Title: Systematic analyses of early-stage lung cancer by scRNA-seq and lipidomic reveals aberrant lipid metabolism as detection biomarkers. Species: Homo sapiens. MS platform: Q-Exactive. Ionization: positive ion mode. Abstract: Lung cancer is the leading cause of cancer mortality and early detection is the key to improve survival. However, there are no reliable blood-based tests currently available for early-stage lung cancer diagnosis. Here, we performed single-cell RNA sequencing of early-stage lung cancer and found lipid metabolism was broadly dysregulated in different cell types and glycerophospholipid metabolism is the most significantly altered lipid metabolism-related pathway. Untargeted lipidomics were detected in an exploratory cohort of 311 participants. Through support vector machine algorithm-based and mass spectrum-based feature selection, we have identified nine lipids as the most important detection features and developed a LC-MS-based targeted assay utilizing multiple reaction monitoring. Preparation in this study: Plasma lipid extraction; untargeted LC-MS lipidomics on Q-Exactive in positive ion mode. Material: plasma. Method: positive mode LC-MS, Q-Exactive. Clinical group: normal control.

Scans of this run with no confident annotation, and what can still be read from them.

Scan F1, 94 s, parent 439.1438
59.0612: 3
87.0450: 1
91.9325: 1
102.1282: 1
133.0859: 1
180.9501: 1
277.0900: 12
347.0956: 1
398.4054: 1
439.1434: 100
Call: Losses from the precursor: C6H10O5 to 277.0900. By mass alone: 102.1282 C6H16N+, 87.0450 C4H7O2+, 59.0612 C2H7N2+.

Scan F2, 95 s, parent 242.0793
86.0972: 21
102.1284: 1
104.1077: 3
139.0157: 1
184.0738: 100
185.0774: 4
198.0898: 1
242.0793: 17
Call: Formula candidates: C7H17NO6P+ (score 0.41, explains 91%). By mass alone: 86.0972 C5H12N+.

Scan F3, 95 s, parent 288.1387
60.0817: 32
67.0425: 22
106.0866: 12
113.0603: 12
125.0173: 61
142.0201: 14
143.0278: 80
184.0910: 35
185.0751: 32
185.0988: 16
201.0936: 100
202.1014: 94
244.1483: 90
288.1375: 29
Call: By mass alone: 106.0866 C4H12NO2+, 60.0817 C3H10N+.
